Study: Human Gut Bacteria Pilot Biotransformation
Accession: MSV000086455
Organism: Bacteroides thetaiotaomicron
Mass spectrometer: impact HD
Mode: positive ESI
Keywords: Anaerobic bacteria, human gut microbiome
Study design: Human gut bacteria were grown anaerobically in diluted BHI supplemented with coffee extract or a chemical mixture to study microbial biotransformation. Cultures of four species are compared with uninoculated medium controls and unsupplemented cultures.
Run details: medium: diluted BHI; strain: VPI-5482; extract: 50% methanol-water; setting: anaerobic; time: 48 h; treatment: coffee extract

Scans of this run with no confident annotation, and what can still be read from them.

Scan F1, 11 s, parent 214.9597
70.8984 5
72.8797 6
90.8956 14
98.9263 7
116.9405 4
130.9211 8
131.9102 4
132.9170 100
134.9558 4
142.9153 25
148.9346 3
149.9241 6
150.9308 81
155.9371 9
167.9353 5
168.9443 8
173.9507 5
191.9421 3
Reads as inorganic or metal-containing ion.

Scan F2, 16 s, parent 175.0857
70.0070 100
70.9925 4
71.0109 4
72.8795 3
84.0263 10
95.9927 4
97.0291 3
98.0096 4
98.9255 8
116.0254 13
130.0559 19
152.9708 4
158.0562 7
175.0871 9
Reads as inorganic or metal-containing ion. A better scan would help confirm this.

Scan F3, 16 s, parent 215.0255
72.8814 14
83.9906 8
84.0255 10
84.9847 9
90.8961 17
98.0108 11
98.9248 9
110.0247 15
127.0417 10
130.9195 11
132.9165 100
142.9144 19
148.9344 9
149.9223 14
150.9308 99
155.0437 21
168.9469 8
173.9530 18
Reads as inorganic or metal-containing ion.

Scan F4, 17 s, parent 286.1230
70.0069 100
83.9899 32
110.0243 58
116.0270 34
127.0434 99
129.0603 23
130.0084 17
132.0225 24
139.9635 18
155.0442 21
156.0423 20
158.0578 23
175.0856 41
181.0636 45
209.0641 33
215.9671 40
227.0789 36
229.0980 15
Formula: undetermined. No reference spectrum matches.

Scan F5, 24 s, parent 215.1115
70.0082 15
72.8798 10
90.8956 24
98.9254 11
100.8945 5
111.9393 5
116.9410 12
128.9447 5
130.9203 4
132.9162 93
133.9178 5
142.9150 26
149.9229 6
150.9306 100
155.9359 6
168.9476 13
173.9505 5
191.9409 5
Reads as inorganic or metal-containing ion.

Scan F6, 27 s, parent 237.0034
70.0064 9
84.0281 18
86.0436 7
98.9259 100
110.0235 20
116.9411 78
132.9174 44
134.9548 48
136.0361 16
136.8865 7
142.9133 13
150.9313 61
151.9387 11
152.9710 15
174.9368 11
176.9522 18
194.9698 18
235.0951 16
Reads as inorganic or metal-containing ion.

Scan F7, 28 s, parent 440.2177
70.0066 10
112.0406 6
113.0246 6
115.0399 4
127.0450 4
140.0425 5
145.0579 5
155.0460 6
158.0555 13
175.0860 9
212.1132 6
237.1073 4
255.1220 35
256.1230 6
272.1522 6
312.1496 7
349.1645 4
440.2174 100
Formula: undetermined. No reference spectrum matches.

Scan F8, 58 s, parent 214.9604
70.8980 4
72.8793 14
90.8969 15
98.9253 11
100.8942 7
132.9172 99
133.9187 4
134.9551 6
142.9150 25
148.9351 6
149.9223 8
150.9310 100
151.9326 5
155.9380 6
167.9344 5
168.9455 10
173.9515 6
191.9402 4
Reads as inorganic or metal-containing ion.

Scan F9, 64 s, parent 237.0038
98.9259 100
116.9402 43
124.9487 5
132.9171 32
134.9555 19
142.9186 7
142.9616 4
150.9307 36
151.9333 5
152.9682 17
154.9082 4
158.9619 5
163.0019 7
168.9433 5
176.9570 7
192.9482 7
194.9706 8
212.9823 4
Reads as inorganic or metal-containing ion.

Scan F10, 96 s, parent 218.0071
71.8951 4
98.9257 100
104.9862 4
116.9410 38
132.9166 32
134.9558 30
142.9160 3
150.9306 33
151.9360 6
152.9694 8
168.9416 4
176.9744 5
Reads as inorganic or metal-containing ion.

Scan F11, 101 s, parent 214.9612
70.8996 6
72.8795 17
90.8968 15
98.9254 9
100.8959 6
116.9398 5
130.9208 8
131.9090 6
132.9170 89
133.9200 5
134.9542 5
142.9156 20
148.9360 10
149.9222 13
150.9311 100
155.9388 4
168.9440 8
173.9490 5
Reads as inorganic or metal-containing ion.

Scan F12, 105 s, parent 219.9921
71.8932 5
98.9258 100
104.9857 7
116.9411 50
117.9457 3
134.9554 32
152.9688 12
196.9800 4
Reads as inorganic or metal-containing ion.

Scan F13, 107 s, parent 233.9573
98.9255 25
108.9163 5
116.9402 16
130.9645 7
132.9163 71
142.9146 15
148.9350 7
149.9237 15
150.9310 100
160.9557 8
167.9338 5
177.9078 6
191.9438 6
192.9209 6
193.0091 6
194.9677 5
Reads as inorganic or metal-containing ion.

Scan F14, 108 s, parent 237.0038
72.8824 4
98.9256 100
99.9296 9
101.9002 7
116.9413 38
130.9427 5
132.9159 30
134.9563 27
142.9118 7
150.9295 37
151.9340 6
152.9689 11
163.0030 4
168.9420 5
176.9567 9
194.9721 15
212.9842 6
Reads as inorganic or metal-containing ion.

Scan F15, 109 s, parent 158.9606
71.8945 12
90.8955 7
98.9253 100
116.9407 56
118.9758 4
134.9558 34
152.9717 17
Reads as inorganic or metal-containing ion.
